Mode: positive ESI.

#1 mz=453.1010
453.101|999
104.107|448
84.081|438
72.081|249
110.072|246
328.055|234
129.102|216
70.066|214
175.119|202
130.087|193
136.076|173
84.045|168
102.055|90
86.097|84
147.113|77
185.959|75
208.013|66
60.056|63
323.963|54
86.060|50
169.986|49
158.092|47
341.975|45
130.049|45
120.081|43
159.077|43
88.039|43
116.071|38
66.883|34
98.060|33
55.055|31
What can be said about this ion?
[2M+Na]+ of C5H14NO6P, probably glycerol-3-phosphoethanolamine, NCCOP(=O)(O)OCC(O)CO. This ion alone may not settle the call. Estimated probability 0.71. Observed at 0.3 min.
Fragment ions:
  m/z 55.055 C4H7+
  m/z 70.066 C4H8N+
  m/z 72.081 C4H10N+
  m/z 84.045 C4H6NO+
  m/z 84.081 C5H10N+
  m/z 86.060 C4H8NO+
  m/z 86.097 C5H12N+
  m/z 88.039 C3H6NO2+
  m/z 98.060 C5H8NO+
  m/z 102.055 C4H8NO2+
  m/z 104.107 C5H14NO+
  m/z 116.071 C5H10NO2+
  m/z 120.081 C8H10N+
  m/z 129.102 C6H13N2O+
  m/z 130.049 C5H8NO3+
  m/z 130.087 C6H12NO2+
  m/z 136.076 C8H10NO+
  m/z 147.113 C6H15N2O2+
  m/z 159.077 C6H11N2O3+
  m/z 328.055 C6H20NO10P2+
  m/z 453.101 C10H28N2NaO12P2+ precursor

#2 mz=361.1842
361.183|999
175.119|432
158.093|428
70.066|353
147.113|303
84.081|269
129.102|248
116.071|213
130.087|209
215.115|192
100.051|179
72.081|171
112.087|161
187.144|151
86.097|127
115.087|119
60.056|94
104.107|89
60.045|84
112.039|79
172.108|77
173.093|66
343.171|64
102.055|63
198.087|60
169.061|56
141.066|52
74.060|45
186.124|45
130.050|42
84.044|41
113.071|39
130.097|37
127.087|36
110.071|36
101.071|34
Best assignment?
C13H25N6O6+; most likely C13H24N6O6 as [M+H]+. No structure assigned. This scan alone may not settle the call. Estimated probability 0.89. Observed at 0.3 min.
Fragment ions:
  m/z 60.045 C2H6NO+
  m/z 70.066 C4H8N+
  m/z 72.081 C4H10N+
  m/z 74.060 C3H8NO+
  m/z 84.044 C4H6NO+
  m/z 84.081 C5H10N+
  m/z 86.097 C5H12N+
  m/z 100.051 C3H6N3O+
  m/z 101.071 C4H9N2O+
  m/z 102.055 C4H8NO2+
  m/z 104.107 C5H14NO+
  m/z 110.071 C5H8N3+
  m/z 112.039 C5H6NO2+
  m/z 112.087 C5H10N3+
  m/z 113.071 C5H9N2O+
  m/z 115.087 C5H11N2O+
  m/z 116.071 C5H10NO2+
  m/z 127.087 C6H11N2O+
  m/z 129.102 C6H13N2O+
  m/z 130.050 C5H8NO3+
  m/z 130.087 C6H12NO2+
  m/z 130.097 C5H12N3O+
  m/z 141.066 C6H9N2O2+
  m/z 147.113 C6H15N2O2+
  m/z 158.093 C6H12N3O2+
  m/z 169.061 C7H9N2O3+
  m/z 172.108 C7H14N3O2+
  m/z 173.093 C7H13N2O3+
  m/z 175.119 C6H15N4O2+
  m/z 186.124 C8H16N3O2+
  m/z 187.144 C9H19N2O2+
  m/z 198.087 C8H12N3O3+
  m/z 215.115 C8H15N4O3+
  m/z 361.183 C13H25N6O6+ precursor

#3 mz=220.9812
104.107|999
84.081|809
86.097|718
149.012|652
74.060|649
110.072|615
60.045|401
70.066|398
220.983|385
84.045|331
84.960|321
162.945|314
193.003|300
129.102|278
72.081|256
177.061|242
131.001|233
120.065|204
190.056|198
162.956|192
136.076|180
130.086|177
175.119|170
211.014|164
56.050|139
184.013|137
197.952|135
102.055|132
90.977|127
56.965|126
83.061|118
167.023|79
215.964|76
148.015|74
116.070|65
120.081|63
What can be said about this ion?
Not annotated. Observed at 0.2 min.

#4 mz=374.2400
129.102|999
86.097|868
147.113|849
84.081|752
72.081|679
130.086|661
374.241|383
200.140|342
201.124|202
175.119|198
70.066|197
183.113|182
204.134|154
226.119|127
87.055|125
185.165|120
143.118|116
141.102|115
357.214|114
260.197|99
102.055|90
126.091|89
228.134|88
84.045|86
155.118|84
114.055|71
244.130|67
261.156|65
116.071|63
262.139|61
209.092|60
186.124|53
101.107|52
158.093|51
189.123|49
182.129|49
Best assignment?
[M+H]+ of C16H31N5O5; a weak lead is asparagylleucyllysine, CC(C)CC(NC(=O)C(N)CC(N)=O)C(=O)NC(CCCCN)C(=O)O or something close to it. Estimated probability 0.52. Observed at 0.3 min.
Fragment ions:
  m/z 70.066 C4H8N+
  m/z 72.081 C4H10N+
  m/z 84.045 C4H6NO+
  m/z 84.081 C5H10N+
  m/z 86.097 C5H12N+
  m/z 87.055 C3H7N2O+
  m/z 101.107 C5H13N2+
  m/z 102.055 C4H8NO2+
  m/z 114.055 C5H8NO2+
  m/z 116.071 C5H10NO2+
  m/z 126.091 C7H12NO+
  m/z 129.102 C6H13N2O+
  m/z 130.086 C6H12NO2+
  m/z 141.102 C7H13N2O+
  m/z 143.118 C7H15N2O+
  m/z 147.113 C6H15N2O2+
  m/z 155.118 C8H15N2O+
  m/z 158.093 C6H12N3O2+
  m/z 175.119 C6H15N4O2+
  m/z 182.129 C9H16N3O+
  m/z 183.113 C9H15N2O2+
  m/z 185.165 C10H21N2O+
  m/z 186.124 C8H16N3O2+
  m/z 189.123 C8H17N2O3+
  m/z 200.140 C9H18N3O2+
  m/z 201.124 C9H17N2O3+
  m/z 204.134 C8H18N3O3+
  m/z 226.119 C10H16N3O3+
  m/z 228.134 C10H18N3O3+
  m/z 244.130 C10H18N3O4+
  m/z 260.197 C12H26N3O3+
  m/z 261.156 C10H21N4O4+
  m/z 262.139 C10H20N3O5+
  m/z 357.214 C16H29N4O5+
  m/z 374.241 C16H32N5O5+ precursor
Ranked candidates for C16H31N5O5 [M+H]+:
  asparagylleucyllysine, CC(C)CC(NC(=O)C(N)CC(N)=O)C(=O)NC(CCCCN)C(=O)O 21%
  asparagylisoleucyllysine, CCC(C)C(NC(=O)C(N)CC(N)=O)C(=O)NC(CCCCN)C(=O)O 7%
  not listed 72%

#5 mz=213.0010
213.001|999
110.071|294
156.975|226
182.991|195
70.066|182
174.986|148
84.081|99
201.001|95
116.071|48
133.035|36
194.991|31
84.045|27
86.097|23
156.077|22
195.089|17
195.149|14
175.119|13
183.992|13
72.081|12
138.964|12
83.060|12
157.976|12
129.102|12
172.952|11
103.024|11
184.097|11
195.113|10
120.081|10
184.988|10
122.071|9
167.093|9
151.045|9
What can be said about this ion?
Precursor loses H2O to 194.991, CH2O to 182.991, HPO3 to 133.035. Observed at 0.3 min.

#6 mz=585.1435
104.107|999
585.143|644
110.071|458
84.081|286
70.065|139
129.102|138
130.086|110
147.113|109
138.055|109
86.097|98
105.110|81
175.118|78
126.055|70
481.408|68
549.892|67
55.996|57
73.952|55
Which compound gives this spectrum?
Low-mass fragments fit 147.113 C6H15N2O2+, 138.055 C7H8NO2+, 130.086 C6H12NO2+, 129.102 C6H13N2O+, 126.055 C6H8NO2+, 110.071 C5H8N3+, 104.107 C5H14NO+, 86.097 C5H12N+, 84.081 C5H10N+, 70.065 C4H8N+. Often a marker: 110.071 (histidine immonium), 104.107 (choline), 84.081 (lysine or pipecolate immonium); isomers are possible. Observed at 0.3 min.

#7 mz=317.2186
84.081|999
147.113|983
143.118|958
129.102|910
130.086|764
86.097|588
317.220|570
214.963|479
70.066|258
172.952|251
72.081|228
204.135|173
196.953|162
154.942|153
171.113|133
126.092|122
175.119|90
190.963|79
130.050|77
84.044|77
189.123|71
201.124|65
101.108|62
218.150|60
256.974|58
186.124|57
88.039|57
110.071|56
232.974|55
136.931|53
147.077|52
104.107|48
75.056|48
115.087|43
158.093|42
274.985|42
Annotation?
[M+H]+ of C14H28N4O4; a weak lead is isoleucylglycyllysine, CCC(C)C(N)C(=O)NCC(=O)NC(CCCCN)C(=O)O or something close to it. Estimated probability 0.52. Observed at 0.3 min.
Fragment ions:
  m/z 70.066 C4H8N+
  m/z 72.081 C4H10N+
  m/z 75.056 C2H7N2O+
  m/z 84.044 C4H6NO+
  m/z 84.081 C5H10N+
  m/z 86.097 C5H12N+
  m/z 88.039 C3H6NO2+
  m/z 101.108 C5H13N2+
  m/z 104.107 C5H14NO+
  m/z 110.071 C5H8N3+
  m/z 115.087 C5H11N2O+
  m/z 126.092 C7H12NO+
  m/z 129.102 C6H13N2O+
  m/z 130.050 C5H8NO3+
  m/z 130.086 C6H12NO2+
  m/z 143.118 C7H15N2O+
  m/z 147.077 C5H11N2O3+
  m/z 147.113 C6H15N2O2+
  m/z 158.093 C6H12N3O2+
  m/z 171.113 C8H15N2O2+
  m/z 175.119 C6H15N4O2+
  m/z 186.124 C8H16N3O2+
  m/z 189.123 C8H17N2O3+
  m/z 201.124 C9H17N2O3+
  m/z 204.135 C8H18N3O3+
  m/z 218.150 C9H20N3O3+
  m/z 317.220 C14H29N4O4+ precursor
Ranked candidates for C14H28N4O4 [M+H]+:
  leucylglycyllysine, CC(C)CC(N)C(=O)NCC(=O)NC(CCCCN)C(=O)O 9%
  isoleucylglycyllysine, CCC(C)C(N)C(=O)NCC(=O)NC(CCCCN)C(=O)O 7%
  glycylisoleucyllysine, CCC(C)C(NC(=O)CN)C(=O)NC(CCCCN)C(=O)O 4%
  not listed 80%

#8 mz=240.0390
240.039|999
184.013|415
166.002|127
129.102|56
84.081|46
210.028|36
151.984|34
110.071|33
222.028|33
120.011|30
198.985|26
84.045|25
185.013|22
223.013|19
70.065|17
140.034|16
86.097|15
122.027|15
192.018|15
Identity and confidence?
Best ion formula, uncertain: C5H16KNO5P+. This ion alone may not settle the call. Observed at 0.3 min.

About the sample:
Organism: Mus musculus
MS platform: Q Exactive
Material: colon
Extract: methanol-water (1:1)
Method: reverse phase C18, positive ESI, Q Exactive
Project: ABX 3D Mouse Plates 1-16
MassIVE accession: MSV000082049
